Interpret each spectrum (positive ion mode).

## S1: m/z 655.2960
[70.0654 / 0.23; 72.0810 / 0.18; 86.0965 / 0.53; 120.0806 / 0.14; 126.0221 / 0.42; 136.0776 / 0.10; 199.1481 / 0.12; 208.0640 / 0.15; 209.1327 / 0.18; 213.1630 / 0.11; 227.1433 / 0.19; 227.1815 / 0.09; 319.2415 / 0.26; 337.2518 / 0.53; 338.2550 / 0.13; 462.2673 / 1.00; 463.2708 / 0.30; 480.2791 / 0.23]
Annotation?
Ion formula probably C28H51N2O11S2+. This scan alone may not settle the call. Confidence 0.71. Retention time: 203 s.
Peak assignments: 70.0654 C4H8N+; 72.0810 C4H10N+; 86.0965 C5H12N+; 120.0806 C8H10N+; 126.0221 C2H8NO3S+; 199.1481 C15H19+; 208.0640 C7H14NO4S+; 213.1630 C16H21+; 227.1433 C16H19O+; 227.1815 C14H27S+

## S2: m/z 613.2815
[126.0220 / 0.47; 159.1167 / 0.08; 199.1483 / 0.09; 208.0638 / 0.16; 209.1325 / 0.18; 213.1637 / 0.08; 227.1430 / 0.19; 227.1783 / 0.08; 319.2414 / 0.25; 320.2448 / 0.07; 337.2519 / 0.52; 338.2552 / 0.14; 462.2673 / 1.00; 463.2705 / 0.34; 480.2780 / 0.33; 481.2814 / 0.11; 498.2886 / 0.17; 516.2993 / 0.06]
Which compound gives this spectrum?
[M+NH4]+ of C26H45NO10S2; a weak lead is 3-Sulfocholyltaurine, CC(CCC(=O)NCCS(=O)(=O)O)C1CCC2C3C(O)CC4CC(OS(=O)(=O)O)CCC4(C)C3CC(O)C12C or something close to it. Class: Steroids and steroid derivatives. Confidence 0.52. Retention time: 202 s.
Ranked candidates for C26H45NO10S2 [M+NH4]+: 3-Sulfocholyltaurine, CC(CCC(=O)NCCS(=O)(=O)O)C1CCC2C3C(O)CC4CC(OS(=O)(=O)O)CCC4(C)C3CC(O)C12C, p=28%; CC(CCC(=O)NCCS(=O)(=O)O)C1CCC2C3C(OS(=O)(=O)O)CC4CC(O)CCC4(C)C3CC(O)C12C, p=14%; CC(CCC(=O)NCCS(=O)(=O)O)C1CCC2C3C(O)CC4CC(O)CCC4(C)C3CC(OS(=O)(=O)O)C12C (in silico), p=3%; none of these, p=55%
Peak assignments: 126.0220 C2H8NO3S+; 159.1167 C12H15+; 199.1483 C15H19+; 208.0638 C7H14NO4S+; 213.1637 C16H21+; 227.1430 C16H19O+; 227.1783 C17H23+; 462.2673 C22H40NO9+; 498.2886 C23H48NO6S2+; 516.2993 C26H46NO7S+ (H3NO3S lost)

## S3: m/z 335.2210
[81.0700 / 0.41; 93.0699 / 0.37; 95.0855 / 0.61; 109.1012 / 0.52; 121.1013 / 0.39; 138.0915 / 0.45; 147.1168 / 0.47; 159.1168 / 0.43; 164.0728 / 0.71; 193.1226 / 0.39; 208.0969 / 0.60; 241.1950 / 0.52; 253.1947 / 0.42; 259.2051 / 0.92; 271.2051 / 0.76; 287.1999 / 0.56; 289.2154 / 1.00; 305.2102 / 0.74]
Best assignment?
Likely formula C20H30O4 ([M+H]+, ion C20H31O4+). Confidence 0.82. Retention time: 208 s.
Peak assignments: 81.0700 C6H9+; 93.0699 C7H9+; 95.0855 C7H11+; 109.1012 C8H13+; 121.1013 C9H13+; 147.1168 C11H15+; 159.1168 C12H15+; 193.1226 C12H17O2+; 241.1950 C18H25+ (C2H6O4 lost); 253.1947 C19H25+ (CH6O4 lost); 259.2051 C18H27O+ (C2H4O3 lost); 271.2051 C19H27O+ (CH2O2 + H2O lost); 287.1999 C19H27O2+ (CH4O2 lost); 289.2154 C19H29O2+ (CH2O2 lost); 305.2102 C19H29O3+ (CH2O lost)

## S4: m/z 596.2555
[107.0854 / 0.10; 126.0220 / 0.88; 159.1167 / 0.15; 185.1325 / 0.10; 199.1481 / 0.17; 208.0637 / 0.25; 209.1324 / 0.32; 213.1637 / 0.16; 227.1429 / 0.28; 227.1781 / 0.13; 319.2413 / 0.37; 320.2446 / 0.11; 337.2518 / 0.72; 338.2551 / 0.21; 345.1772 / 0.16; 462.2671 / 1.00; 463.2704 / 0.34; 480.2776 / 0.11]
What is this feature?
[M+H]+ of C26H45NO10S2; a weak lead is 3-Sulfocholyltaurine, CC(CCC(=O)NCCS(=O)(=O)O)C1CCC2C3C(O)CC4CC(OS(=O)(=O)O)CCC4(C)C3CC(O)C12C or something close to it. Class: Steroids and steroid derivatives. Confidence 0.52. Retention time: 202 s.
Ranked candidates for C26H45NO10S2 [M+H]+: 3-Sulfocholyltaurine, CC(CCC(=O)NCCS(=O)(=O)O)C1CCC2C3C(O)CC4CC(OS(=O)(=O)O)CCC4(C)C3CC(O)C12C, p=40%; CC(CCC(=O)NCCS(=O)(=O)O)C1CCC2C3C(OS(=O)(=O)O)CC4CC(O)CCC4(C)C3CC(O)C12C, p=13%; CC(CCC(=O)NCCS(=O)(=O)O)C1CCC2C3C(OS(=O)(=O)O)C(O)C4CC(O)CCC4(C)C3CCC12C, p=6%; none of these, p=41%
Peak assignments: 107.0854 C8H11+; 126.0220 C2H8NO3S+; 159.1167 C12H15+; 185.1325 C14H17+; 199.1481 C15H19+; 208.0637 C7H14NO4S+; 209.1324 C16H17+; 213.1637 C16H21+; 227.1429 C16H19O+; 227.1781 C17H23+; 319.2413 C24H31+; 337.2518 C24H33O+; 345.1772 C13H29O10+; 462.2671 C22H40NO9+; 480.2776 C22H42NO10+

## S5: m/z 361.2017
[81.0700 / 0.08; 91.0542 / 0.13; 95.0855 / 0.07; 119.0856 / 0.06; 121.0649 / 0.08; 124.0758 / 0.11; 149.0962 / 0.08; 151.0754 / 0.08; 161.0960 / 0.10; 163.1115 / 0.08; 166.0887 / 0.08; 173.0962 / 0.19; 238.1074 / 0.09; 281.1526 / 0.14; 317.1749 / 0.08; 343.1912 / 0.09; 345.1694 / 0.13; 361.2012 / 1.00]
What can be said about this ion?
Mass differences fit H2O to 343.1912. Fragments with one fitting formula: 119.0856 C9H11+, 95.0855 C7H11+, 91.0542 C7H7+, 81.0700 C6H9+. Often a marker: 91.0542 (benzyl or tropylium); isomers are possible. Retention time: 208 s.

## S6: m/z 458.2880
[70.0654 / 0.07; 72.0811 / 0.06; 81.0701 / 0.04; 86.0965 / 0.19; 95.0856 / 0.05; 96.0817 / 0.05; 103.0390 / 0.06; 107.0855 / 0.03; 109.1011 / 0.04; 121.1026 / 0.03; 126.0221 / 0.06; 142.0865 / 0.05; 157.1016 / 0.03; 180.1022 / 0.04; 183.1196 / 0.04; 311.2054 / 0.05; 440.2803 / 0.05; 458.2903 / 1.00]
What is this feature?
Ion formula probably C27H40NO5+. Confidence 0.89. Retention time: 205 s.
Peak assignments: 70.0654 C4H8N+; 72.0811 C4H10N+; 81.0701 C6H9+; 86.0965 C5H12N+; 95.0856 C7H11+; 96.0817 C6H10N+; 103.0390 C4H7O3+; 107.0855 C8H11+; 109.1011 C8H13+; 142.0865 C7H12NO2+; 157.1016 C12H13+; 180.1022 C10H14NO2+; 440.2803 C27H38NO4+ (H2O lost); 458.2903 precursor

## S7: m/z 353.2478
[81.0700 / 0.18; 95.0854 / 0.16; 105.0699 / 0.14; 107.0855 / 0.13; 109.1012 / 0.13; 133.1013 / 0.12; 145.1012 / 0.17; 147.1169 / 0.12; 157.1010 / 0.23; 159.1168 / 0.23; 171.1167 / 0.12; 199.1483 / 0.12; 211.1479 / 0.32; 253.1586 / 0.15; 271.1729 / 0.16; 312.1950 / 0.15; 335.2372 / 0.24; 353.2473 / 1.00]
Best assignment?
Mass differences fit H2O to 335.2372. Fragments with one fitting formula: 171.1167 C13H15+, 159.1168 C12H15+, 157.1010 C12H13+, 147.1169 C11H15+, 145.1012 C11H13+, 133.1013 C10H13+, 109.1012 C8H13+, 107.0855 C8H11+, 105.0699 C8H9+, 95.0854 C7H11+, 81.0700 C6H9+. Retention time: 206 s.

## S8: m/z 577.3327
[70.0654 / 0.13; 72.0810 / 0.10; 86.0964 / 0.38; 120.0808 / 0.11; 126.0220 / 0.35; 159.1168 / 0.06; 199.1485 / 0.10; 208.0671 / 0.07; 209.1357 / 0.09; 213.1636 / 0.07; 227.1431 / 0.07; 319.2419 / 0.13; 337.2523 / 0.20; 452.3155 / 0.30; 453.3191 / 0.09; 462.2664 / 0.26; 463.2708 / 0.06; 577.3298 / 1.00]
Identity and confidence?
Ion formula probably C31H49N2O6S+. Class: Steroids and steroid derivatives. Confidence 0.76. Retention time: 211 s.
Peak assignments: 70.0654 C4H8N+; 72.0810 C4H10N+; 86.0964 C5H12N+; 120.0808 C8H10N+; 126.0220 C2H8NO3S+; 159.1168 C12H15+; 199.1485 C15H19+; 208.0671 C10H12N2OS+•; 209.1357 C13H21S+; 213.1636 C16H21+; 227.1431 C16H19O+; 452.3155 C29H42NO3+; 577.3298 precursor

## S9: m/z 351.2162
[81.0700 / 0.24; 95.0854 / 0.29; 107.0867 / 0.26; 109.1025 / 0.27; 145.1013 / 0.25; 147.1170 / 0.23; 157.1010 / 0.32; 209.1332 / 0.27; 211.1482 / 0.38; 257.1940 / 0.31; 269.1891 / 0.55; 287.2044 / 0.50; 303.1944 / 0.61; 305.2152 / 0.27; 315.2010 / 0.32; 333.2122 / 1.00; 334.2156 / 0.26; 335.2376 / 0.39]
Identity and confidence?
Fragments with one fitting formula: 157.1010 C12H13+, 147.1170 C11H15+, 145.1013 C11H13+, 107.0867 C8H11+, 95.0854 C7H11+, 81.0700 C6H9+. Retention time: 210 s.

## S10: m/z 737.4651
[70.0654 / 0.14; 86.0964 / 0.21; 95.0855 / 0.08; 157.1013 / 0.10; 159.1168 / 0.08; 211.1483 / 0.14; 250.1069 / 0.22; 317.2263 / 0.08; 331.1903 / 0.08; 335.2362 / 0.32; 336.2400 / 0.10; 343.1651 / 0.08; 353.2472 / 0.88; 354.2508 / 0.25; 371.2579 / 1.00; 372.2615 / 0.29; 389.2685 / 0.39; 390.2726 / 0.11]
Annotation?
Fragments with one fitting formula: 159.1168 C12H15+, 157.1013 C12H13+, 95.0855 C7H11+, 86.0964 C5H12N+, 70.0654 C4H8N+. Often a marker: 86.0964 (leucine or isoleucine immonium); isomers are possible. Retention time: 209 s.

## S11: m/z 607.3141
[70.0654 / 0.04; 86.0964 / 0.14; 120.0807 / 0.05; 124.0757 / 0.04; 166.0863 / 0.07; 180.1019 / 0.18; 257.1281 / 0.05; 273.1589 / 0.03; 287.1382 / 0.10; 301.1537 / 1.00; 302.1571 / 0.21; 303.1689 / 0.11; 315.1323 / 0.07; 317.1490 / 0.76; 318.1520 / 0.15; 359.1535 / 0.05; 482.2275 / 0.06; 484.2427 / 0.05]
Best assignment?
Likely formula C33H42N4O7 ([M+H]+, ion C33H43N4O7+). Class: Tetrapyrroles and derivatives. Confidence 0.73. Retention time: 209 s.
Peak assignments: 70.0654 C4H8N+; 86.0964 C5H12N+; 120.0807 C8H10N+; 124.0757 C7H10NO+; 166.0863 C9H12NO2+; 180.1019 C10H14NO2+; 257.1281 C15H17N2O2+; 287.1382 C16H19N2O3+; 301.1537 C17H21N2O3+; 303.1689 C17H23N2O3+; 317.1490 C17H21N2O4+; 482.2275 C26H32N3O6+; 484.2427 C26H34N3O6+

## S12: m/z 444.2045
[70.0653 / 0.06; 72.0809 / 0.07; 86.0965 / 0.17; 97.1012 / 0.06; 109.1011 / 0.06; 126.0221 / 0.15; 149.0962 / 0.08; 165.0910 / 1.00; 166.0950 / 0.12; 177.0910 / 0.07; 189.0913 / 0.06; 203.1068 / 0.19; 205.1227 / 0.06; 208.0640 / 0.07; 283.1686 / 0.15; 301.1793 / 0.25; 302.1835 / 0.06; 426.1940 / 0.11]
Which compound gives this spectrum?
Mass differences fit H2O to 426.1940. Candidate ion formulas, none certain: C21H34NO7S+ 0.52; C23H31N3O4P+ 0.12. If C21H34NO7S+: fragments: 426.1940 C21H32NO6S+, 301.1793 C19H25O3+, 283.1686 C19H23O2+, 208.0640 C7H14NO4S+, 205.1227 C13H17O2+, 203.1068 C13H15O2+, 189.0913 C12H13O2+, 177.0910 C11H13O2+, 165.0910 C10H13O2+, 149.0962 C10H13O+, 126.0221 C2H8NO3S+, 109.1011 C8H13+, 97.1012 C7H13+, 86.0965 C5H12N+, 72.0809 C4H10N+, 70.0653 C4H8N+. Retention time: 202 s.

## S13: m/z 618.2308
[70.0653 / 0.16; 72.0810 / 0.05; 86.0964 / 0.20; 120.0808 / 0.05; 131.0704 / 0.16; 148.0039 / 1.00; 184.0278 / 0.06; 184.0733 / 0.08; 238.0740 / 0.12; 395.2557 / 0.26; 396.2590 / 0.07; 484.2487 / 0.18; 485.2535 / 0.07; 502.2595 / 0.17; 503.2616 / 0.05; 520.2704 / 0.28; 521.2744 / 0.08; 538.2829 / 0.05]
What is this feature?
Fragments with one fitting formula: 120.0808 C8H10N+, 86.0964 C5H12N+, 72.0810 C4H10N+, 70.0653 C4H8N+. Often a marker: 70.0653 (proline immonium); isomers are possible. Retention time: 209 s.

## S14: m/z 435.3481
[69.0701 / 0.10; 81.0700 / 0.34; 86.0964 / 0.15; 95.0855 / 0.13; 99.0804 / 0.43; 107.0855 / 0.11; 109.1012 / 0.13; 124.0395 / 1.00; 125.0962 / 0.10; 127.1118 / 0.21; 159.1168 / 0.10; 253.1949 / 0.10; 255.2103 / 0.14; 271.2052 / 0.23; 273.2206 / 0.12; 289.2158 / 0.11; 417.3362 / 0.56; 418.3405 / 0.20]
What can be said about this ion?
Mass differences fit H2O to 417.3362. Fragments with one fitting formula: 159.1168 C12H15+, 109.1012 C8H13+, 107.0855 C8H11+, 95.0855 C7H11+, 86.0964 C5H12N+, 81.0700 C6H9+, 69.0701 C5H9+. Often a marker: 86.0964 (leucine or isoleucine immonium); isomers are possible. Retention time: 208 s.

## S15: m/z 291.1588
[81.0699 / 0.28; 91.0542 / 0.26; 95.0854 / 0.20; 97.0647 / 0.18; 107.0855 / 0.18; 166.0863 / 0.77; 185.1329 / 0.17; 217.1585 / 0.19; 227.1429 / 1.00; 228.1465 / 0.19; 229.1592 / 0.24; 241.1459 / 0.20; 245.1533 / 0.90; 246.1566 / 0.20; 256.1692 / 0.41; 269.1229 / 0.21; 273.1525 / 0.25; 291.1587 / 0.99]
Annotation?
Likely formula C17H22O4 ([M+H]+, ion C17H23O4+). Confidence 0.71. Retention time: 206 s.
Peak assignments: 81.0699 C6H9+; 91.0542 C7H7+; 95.0854 C7H11+; 97.0647 C6H9O+; 107.0855 C8H11+; 185.1329 C14H17+; 217.1585 C15H21O+ (C2H2O3 lost); 227.1429 C16H19O+ (CH2O2 + H2O lost); 229.1592 C16H21O+ (CH2O3 lost); 245.1533 C16H21O2+ (CH2O2 lost); 291.1587 precursor

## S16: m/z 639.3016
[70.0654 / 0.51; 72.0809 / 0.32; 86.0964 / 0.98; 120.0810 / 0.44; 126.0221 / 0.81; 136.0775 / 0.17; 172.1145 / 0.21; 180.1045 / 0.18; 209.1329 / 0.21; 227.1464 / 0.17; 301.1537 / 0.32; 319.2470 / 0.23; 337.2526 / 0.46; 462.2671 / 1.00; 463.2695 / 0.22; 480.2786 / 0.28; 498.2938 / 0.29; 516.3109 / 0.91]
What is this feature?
Ion formula probably C28H51N2O10S2+. Confidence 0.59. Retention time: 205 s.
Ranked candidates for C28H50N2O10S2 [M+H]+: CC(CCC(=O)NCCS(=O)(=O)O)C1CCC2C3C(O)CC4CC(OS(=O)(=O)OCCN)CCC4(C)C3CC(O)C12C (in silico), p=10%; none of these, p=90%
Peak assignments: 70.0654 C4H8N+; 72.0809 C4H10N+; 86.0964 C5H12N+; 120.0810 C8H10N+; 126.0221 C2H8NO3S+; 172.1145 C9H18NS+; 180.1045 C7H18NO2S+; 227.1464 C13H23OS+; 301.1537 C17H21N2O3+; 498.2938 C23H48NO6S2+

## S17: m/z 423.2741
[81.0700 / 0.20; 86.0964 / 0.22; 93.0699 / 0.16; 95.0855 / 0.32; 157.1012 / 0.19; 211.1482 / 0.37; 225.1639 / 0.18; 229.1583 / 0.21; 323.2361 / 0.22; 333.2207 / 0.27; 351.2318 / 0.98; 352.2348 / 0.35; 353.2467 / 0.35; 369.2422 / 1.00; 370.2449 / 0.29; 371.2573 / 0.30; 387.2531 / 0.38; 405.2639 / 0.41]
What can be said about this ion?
Mass differences fit H2O to 405.2639, 2 H2O to 387.2531, 3 H2O to 369.2422. Fragments with one fitting formula: 157.1012 C12H13+, 95.0855 C7H11+, 93.0699 C7H9+, 86.0964 C5H12N+, 81.0700 C6H9+. Often a marker: 86.0964 (leucine or isoleucine immonium); isomers are possible. Candidate ion formulas, none certain: C25H35N4O2+ 0.16. Retention time: 211 s.

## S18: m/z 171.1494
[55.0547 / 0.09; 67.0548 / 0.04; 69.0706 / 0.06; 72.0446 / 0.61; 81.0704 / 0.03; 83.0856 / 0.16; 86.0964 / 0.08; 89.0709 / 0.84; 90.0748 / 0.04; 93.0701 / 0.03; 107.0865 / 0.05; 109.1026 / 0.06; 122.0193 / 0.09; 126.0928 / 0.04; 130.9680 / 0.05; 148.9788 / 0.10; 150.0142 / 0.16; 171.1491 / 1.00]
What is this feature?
[M+H]+ of C9H18N2O; best candidate, uncertain: 3-Cyclohexyl-1,1-dimethylurea, CN(C)C(=O)NC1CCCCC1. Confidence 0.62. Retention time: 212 s.
Ranked candidates for C9H18N2O [M+H]+: 3-Cyclohexyl-1,1-dimethylurea, CN(C)C(=O)NC1CCCCC1, p=62%; none of these, p=38%
Peak assignments: 55.0547 C4H7+; 67.0548 C5H7+; 69.0706 C5H9+; 72.0446 C3H6NO+ (C6H13N lost); 81.0704 C6H9+ (C3H10N2O lost); 83.0856 C6H11+ (C3H8N2O lost); 86.0964 C5H12N+ (C4H7NO lost); 89.0709 C3H9N2O+ (C6H10 lost); 107.0865 C8H11+ (CH8N2O lost); 171.1491 precursor

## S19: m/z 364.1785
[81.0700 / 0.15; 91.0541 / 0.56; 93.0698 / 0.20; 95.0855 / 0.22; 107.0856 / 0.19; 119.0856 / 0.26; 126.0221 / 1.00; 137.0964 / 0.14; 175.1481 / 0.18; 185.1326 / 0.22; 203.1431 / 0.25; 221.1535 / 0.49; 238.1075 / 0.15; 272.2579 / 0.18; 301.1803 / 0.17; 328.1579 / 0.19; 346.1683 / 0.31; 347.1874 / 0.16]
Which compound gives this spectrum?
A weak lead: FA 14:2;O2 amide of taurine, C16H29NO6S, [M+H]+. Confidence 0.67. Retention time: 204 s.
Peak assignments: 81.0700 C6H9+; 91.0541 C7H7+; 93.0698 C7H9+; 95.0855 C7H11+; 107.0856 C8H11+; 119.0856 C9H11+; 126.0221 C2H8NO3S+; 137.0964 C9H13O+; 175.1481 C13H19+; 185.1326 C14H17+; 203.1431 C14H19O+; 221.1535 C14H21O2+; 328.1579 C16H26NO4S+ (2 H2O lost); 346.1683 C16H28NO5S+ (H2O lost)

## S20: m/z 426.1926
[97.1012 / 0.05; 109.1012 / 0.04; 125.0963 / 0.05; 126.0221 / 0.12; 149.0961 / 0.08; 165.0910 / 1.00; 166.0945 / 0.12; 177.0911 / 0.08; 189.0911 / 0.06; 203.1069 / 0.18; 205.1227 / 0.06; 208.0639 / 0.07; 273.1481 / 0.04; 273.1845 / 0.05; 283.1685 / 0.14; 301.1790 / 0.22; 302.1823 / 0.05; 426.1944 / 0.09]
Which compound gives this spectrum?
Likely formula C21H31NO6S ([M+H]+, ion C21H32NO6S+). Confidence 0.83. Retention time: 202 s.
Peak assignments: 97.1012 C7H13+; 109.1012 C8H13+; 125.0963 C8H13O+; 126.0221 C2H8NO3S+; 149.0961 C10H13O+; 165.0910 C10H13O2+; 177.0911 C11H13O2+; 189.0911 C12H13O2+; 203.1069 C13H15O2+; 205.1227 C13H17O2+; 208.0639 C7H14NO4S+; 273.1845 C18H25O2+; 283.1685 C19H23O2+; 301.1790 C19H25O3+; 426.1944 precursor

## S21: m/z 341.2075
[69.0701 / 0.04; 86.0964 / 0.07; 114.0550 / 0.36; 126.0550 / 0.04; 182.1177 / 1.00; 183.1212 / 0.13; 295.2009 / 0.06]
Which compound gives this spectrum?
Likely formula C17H28N2O5 ([M+H]+, ion C17H29N2O5+). Class: Carboxylic acids and derivatives. Confidence 0.87. Retention time: 210 s.
Peak assignments: 69.0701 C5H9+; 86.0964 C5H12N+; 114.0550 C5H8NO2+; 182.1177 C10H16NO2+; 295.2009 C16H27N2O3+ (CH2O2 lost)

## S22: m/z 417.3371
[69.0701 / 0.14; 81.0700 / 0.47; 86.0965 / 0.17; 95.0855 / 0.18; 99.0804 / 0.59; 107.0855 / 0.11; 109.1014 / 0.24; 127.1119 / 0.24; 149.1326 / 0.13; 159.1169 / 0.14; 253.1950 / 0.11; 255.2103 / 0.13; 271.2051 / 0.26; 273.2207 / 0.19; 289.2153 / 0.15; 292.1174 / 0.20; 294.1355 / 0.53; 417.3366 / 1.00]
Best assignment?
Fragments with one fitting formula: 159.1169 C12H15+, 149.1326 C11H17+, 109.1014 C8H13+, 107.0855 C8H11+, 95.0855 C7H11+, 86.0965 C5H12N+, 81.0700 C6H9+, 69.0701 C5H9+. Often a marker: 86.0965 (leucine or isoleucine immonium); isomers are possible. Retention time: 207 s.

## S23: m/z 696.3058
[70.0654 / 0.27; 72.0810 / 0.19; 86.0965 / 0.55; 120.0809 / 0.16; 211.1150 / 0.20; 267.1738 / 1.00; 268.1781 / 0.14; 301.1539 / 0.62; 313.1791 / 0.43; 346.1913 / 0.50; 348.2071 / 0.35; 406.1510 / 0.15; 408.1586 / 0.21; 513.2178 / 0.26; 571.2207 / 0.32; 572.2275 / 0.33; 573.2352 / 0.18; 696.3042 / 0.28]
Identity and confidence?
Likely formula C35H45N5O8S ([M+H]+, ion C35H46N5O8S+). Class: Tetrapyrroles and derivatives. Confidence 0.77. Retention time: 207 s.
Peak assignments: 70.0654 C4H8N+; 72.0810 C4H10N+; 86.0965 C5H12N+; 120.0809 C8H10N+; 211.1150 C12H19OS+; 571.2207 C28H35N4O7S+; 696.3042 precursor

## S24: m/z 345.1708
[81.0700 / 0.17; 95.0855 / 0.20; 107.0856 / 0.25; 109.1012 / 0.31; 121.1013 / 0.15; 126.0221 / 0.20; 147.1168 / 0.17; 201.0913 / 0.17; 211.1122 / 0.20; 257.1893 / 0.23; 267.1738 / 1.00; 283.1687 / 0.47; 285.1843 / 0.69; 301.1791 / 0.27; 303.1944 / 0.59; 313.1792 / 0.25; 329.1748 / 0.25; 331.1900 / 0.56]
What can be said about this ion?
Ion formula probably C20H25O5+. This ion alone may not settle the call. Confidence 0.64. Retention time: 212 s.
Peak assignments: 81.0700 C6H9+; 95.0855 C7H11+; 107.0856 C8H11+; 109.1012 C8H13+; 121.1013 C9H13+; 147.1168 C11H15+; 201.0913 C13H13O2+; 211.1122 C15H15O+; 257.1893 C18H25O+ (C2O4 lost); 267.1738 C19H23O+ (CH2O4 lost); 283.1687 C19H23O2+ (CH2O3 lost); 301.1791 C19H25O3+ (CO2 lost)

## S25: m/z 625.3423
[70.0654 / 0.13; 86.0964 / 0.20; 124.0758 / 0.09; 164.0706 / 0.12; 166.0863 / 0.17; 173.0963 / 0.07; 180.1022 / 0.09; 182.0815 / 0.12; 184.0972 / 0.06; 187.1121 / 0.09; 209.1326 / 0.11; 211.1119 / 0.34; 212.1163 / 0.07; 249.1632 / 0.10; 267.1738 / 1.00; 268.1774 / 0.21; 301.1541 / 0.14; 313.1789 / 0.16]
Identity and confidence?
Fragments with one fitting formula: 86.0964 C5H12N+, 70.0654 C4H8N+. Often a marker: 86.0964 (leucine or isoleucine immonium); isomers are possible. Retention time: 208 s.

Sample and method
Organism or sample type: Mus musculus
Acquired on: Q-Exactive
Preparation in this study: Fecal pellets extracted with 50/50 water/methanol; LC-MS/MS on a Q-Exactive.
Dose: 6 weeks
Treatment: intermittent hypoxia (IHH)
Medium: high-fat diet
Genotype: LDLR knockout
Cage: 6
Material: feces
Setting: In chamber
Time: collection 13
Latitude and longitude as deposited: 32.84 N, 117.26 W
Extract: 50/50 water/methanol
Study: Mouse Fecal Metabolites
